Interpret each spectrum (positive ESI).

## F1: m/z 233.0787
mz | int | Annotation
233.0791 | 100 | precursor
215.1425 | 4 | 
215.1063 | 4 | 
215.0703 | 9 | 
191.0702 | 4 | C11H11O3+ (loss of H3NaO)
187.1484 | 3 | 
187.1118 | 3 | 
187.0753 | 4 | 
175.1119 | 4 | 
173.1325 | 4 | 
173.0963 | 3 | 
173.0600 | 4 | C11H9O2+ (loss of H5NaO2)
159.1168 | 3 | 
145.1013 | 4 | 
131.0856 | 3 | C10H11+
119.0857 | 4 | C9H11+
105.0700 | 4 | C8H9+
95.0856 | 3 | C7H11+
Call: Ion C11H14NaO4+, likely [M+Na]+ of C11H14O4; structure open. A better scan would help confirm this. Eluted at 345 s.

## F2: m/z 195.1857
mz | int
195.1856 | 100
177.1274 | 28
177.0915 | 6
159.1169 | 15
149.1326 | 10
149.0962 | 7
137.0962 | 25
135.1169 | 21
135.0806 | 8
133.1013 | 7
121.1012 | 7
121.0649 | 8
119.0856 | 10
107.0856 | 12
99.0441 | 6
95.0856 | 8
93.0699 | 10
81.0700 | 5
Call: Fragments with one fitting formula: 149.1326 C11H17+, 135.1169 C10H15+, 107.0856 C8H11+, 95.0856 C7H11+, 93.0699 C7H9+, 81.0700 C6H9+. No formula scored well. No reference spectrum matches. Eluted at 340 s.

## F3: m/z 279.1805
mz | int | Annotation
117.0911 | 25 | C6H13O2+
87.0442 | 100 | C4H7O2+
Call: Ion C13H27O6+, likely [M+H]+ of C13H26O6; structure open. Eluted at 345 s.

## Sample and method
Source given for the study: environmental samples
MS platform: Q Exactive
Study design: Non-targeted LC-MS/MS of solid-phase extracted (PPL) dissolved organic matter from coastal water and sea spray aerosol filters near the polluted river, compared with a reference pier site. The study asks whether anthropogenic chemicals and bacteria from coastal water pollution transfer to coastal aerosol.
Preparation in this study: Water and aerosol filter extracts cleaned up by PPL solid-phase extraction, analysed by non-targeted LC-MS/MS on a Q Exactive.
This injection: material: aerosol filter extract
Title: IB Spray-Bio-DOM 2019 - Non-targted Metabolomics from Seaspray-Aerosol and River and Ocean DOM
